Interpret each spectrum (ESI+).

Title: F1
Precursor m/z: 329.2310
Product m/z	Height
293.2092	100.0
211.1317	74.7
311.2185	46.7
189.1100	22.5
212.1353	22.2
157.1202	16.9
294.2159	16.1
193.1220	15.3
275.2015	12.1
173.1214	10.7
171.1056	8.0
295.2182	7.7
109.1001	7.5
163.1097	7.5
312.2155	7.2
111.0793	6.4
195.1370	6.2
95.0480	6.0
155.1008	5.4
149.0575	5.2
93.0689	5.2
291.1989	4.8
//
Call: Composition C18H33O5+; not identified further. A better scan would help confirm this. RT = 4.4 min.
Annotated peaks: 93.0689: C7H9+; 95.0480: C6H7O+; 109.1001: C8H13+; 111.0793: C7H11O+; 195.1370: C12H19O2+; 211.1317: C12H19O3+; 275.2015: C18H27O2+ loss of 3 H2O; 293.2092: C18H29O3+ loss of 2 H2O; 311.2185: C18H31O4+ loss of H2O

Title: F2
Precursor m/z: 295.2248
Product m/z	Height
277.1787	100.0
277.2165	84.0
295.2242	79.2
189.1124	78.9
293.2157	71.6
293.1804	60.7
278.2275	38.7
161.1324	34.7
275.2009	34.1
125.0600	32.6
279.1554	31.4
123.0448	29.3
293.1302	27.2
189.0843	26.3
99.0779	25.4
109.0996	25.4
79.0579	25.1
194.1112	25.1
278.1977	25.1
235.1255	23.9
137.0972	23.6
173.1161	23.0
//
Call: Composition C18H31O3+; not identified further. A better scan would help confirm this. Much of the strong signal is not assigned to this ion. RT = 4.2 min

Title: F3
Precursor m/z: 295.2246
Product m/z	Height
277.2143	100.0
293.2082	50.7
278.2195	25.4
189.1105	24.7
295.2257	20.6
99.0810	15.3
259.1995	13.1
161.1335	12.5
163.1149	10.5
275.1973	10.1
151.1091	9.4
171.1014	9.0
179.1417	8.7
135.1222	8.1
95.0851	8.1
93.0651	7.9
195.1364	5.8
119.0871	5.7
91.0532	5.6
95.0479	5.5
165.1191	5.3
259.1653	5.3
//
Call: Likely formula C18H30O3 ([M+H]+, ion C18H31O3+). RT = 4.4 min

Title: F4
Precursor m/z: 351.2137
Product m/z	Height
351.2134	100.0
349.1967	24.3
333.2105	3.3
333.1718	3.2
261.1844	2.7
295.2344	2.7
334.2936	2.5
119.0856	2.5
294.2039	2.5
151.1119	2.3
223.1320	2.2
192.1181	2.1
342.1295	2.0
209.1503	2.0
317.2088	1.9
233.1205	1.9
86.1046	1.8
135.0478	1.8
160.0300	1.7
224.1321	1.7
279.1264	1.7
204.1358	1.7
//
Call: Ion formula probably C20H31O5+. A better scan would help confirm this. RT = 4.2 min

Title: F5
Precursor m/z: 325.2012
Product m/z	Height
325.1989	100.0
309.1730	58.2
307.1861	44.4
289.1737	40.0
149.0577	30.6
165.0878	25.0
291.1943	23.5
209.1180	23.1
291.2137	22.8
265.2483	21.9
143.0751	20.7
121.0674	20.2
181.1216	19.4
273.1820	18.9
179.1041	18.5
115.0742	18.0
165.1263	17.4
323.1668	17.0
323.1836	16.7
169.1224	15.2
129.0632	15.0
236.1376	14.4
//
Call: Ion formula probably C18H29O5+. A better scan would help confirm this. Much of the strong signal is not assigned to this ion. RT = 4.3 min

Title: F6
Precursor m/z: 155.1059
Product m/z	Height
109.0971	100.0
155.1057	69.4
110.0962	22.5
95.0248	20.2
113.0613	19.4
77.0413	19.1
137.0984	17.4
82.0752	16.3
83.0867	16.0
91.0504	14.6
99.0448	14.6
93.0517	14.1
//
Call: Likely formula C9H14O2 ([M+H]+, ion C9H15O2+). RT = 4.4 min

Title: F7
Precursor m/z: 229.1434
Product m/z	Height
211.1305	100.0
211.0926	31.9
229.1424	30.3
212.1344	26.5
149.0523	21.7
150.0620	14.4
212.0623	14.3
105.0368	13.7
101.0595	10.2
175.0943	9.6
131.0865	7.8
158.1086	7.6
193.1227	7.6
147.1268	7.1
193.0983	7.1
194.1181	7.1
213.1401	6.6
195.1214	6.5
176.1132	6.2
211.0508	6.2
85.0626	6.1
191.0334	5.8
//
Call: Composition C12H21O4+; not identified further. A better scan would help confirm this. RT = 4.4 min

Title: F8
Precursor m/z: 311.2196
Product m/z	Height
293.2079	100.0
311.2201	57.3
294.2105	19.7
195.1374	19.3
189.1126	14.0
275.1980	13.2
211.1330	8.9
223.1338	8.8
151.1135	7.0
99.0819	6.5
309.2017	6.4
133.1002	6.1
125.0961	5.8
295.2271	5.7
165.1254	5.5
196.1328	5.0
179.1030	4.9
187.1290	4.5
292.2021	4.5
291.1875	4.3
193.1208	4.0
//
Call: Likely formula C18H30O4 ([M+H]+, ion C18H31O4+). RT = 4.4 min

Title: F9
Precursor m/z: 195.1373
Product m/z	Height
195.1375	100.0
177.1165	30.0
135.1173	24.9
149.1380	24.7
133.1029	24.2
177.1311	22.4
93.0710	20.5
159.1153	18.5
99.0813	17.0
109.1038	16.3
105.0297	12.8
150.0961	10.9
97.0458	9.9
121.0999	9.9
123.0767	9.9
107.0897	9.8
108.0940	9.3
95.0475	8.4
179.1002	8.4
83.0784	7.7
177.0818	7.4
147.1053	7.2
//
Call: Composition C12H19O2+; not identified further. RT = 4.2 min

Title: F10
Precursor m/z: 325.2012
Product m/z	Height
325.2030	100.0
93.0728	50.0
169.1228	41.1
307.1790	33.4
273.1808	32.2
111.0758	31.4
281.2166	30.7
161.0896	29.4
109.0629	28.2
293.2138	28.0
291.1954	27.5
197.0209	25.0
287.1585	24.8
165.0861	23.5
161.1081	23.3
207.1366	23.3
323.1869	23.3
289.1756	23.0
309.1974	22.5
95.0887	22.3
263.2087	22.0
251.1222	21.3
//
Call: Ion formula probably C18H29O5+. A better scan would help confirm this. Much of the strong signal is not assigned to this ion. RT = 4.5 min

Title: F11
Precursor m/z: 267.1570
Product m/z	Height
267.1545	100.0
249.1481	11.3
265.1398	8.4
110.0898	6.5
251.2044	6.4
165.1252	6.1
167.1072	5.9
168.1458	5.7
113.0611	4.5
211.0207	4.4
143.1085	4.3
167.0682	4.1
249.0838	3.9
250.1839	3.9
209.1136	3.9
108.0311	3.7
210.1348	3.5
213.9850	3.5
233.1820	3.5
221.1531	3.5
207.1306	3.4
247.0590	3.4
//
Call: Mass differences fit H2O to 249.1481, CH2O2 to 221.1531. Fragments with one fitting formula: 143.1085 C8H15O2+. RT = 4.3 min

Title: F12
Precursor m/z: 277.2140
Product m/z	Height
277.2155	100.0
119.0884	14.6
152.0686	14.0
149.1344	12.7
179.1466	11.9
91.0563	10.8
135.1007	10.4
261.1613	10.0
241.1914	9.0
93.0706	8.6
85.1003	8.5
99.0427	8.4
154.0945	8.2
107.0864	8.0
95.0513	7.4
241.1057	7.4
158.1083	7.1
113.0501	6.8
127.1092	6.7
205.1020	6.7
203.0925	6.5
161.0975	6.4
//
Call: Ion formula probably C18H29O2+. A better scan would help confirm this. RT = 4.4 min

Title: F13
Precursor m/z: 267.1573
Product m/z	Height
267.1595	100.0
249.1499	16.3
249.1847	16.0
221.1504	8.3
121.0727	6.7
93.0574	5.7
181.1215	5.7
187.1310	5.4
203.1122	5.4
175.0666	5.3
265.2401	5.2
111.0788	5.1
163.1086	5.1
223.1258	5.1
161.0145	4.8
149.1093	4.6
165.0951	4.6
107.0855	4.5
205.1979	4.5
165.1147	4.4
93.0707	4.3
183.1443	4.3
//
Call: Likely formula C15H22O4 ([M+H]+, ion C15H23O4+). RT = 4.5 min

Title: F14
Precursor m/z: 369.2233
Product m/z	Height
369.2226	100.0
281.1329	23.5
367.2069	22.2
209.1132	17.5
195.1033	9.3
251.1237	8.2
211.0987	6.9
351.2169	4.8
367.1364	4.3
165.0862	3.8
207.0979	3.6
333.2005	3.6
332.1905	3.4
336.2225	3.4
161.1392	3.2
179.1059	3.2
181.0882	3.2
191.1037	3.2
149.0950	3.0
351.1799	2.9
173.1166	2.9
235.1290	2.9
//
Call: Mass differences fit 2 H2O to 333.2005. Fragments with one fitting formula: 161.1392 C6H17N4O+. RT = 4.3 min

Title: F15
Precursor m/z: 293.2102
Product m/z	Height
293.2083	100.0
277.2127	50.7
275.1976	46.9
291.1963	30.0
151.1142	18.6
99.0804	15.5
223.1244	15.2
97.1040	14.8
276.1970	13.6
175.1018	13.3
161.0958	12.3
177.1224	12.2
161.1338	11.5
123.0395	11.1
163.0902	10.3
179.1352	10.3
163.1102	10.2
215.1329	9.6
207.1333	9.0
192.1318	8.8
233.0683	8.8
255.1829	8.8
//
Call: Composition C18H29O3+; not identified further. A better scan would help confirm this. RT = 4.3 min

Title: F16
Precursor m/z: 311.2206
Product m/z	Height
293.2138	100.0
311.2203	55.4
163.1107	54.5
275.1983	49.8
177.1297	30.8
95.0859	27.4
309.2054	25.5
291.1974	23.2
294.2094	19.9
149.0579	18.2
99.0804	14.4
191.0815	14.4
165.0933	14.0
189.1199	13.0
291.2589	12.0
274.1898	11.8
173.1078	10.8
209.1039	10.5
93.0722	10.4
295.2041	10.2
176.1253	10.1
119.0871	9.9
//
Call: Ion formula probably C18H31O4+. RT = 4.3 min.
Annotated peaks: 95.0859: C7H11+; 99.0804: C6H11O+; 119.0871: C9H11+; 163.1107: C11H15O+; 275.1983: C18H27O2+ loss of 2 H2O; 293.2138: C18H29O3+ loss of H2O; 311.2203: precursor

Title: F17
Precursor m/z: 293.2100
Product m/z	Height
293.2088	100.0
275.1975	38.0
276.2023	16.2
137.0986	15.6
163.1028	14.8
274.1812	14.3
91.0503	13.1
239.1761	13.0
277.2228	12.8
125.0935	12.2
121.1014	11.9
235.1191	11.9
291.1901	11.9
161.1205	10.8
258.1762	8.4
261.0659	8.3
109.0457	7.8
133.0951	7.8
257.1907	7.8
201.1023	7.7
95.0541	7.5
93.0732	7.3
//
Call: Composition C18H29O3+; not identified further. A better scan would help confirm this. RT = 4.3 min

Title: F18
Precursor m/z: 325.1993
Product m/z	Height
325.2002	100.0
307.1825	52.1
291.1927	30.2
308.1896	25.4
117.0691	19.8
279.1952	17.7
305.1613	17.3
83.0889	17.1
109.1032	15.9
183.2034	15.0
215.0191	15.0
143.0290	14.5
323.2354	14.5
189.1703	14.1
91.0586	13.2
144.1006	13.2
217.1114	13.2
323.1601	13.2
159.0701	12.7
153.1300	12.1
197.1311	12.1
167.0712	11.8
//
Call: Ion formula probably C18H29O5+. A better scan would help confirm this. Much of the strong signal is not assigned to this ion. RT = 4.2 min

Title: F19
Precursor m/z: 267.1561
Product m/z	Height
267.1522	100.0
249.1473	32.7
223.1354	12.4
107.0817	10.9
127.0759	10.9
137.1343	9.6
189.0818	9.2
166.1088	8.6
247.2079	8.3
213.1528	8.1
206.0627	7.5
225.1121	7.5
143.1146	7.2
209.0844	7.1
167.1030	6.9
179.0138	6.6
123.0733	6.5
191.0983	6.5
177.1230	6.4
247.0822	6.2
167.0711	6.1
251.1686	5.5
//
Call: Mass differences fit H2O to 249.1473, C3H6 to 225.1121. Fragments with one fitting formula: 137.1343 C10H17+. RT = 4.4 min

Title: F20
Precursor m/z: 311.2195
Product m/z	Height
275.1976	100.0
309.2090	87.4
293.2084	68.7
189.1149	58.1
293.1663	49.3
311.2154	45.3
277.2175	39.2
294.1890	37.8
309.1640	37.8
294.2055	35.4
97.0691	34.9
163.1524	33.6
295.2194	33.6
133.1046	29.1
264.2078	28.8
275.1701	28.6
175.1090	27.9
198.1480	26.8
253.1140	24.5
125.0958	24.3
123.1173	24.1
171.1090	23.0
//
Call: Composition C18H31O4+; not identified further. A better scan would help confirm this. RT = 4.2 min

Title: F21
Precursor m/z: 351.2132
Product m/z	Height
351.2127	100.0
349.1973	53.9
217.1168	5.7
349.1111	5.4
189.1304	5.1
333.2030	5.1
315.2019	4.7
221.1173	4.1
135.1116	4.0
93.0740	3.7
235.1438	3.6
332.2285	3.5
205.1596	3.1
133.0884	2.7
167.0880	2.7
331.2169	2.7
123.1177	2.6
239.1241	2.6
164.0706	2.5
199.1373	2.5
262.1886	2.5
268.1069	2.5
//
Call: Ion formula probably C20H31O5+. A better scan would help confirm this. RT = 4.3 min

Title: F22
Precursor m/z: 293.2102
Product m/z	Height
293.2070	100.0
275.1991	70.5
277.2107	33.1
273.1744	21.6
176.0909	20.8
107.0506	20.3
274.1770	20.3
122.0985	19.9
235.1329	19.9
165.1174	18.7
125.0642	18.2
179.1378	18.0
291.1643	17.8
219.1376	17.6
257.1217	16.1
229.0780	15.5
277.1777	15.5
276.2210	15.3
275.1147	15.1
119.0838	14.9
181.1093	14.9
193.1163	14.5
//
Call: Mass differences fit H2O to 275.1991. RT = 4.3 min

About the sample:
Species: Homo sapiens
Acquired on: maXis
Run details: material: skin swab; clinical group: deceased; treatment: decomposition of donor body outdoors; method: reverse phase C18, positive ESI, maXis II; extract: 80% methanol
Dataset: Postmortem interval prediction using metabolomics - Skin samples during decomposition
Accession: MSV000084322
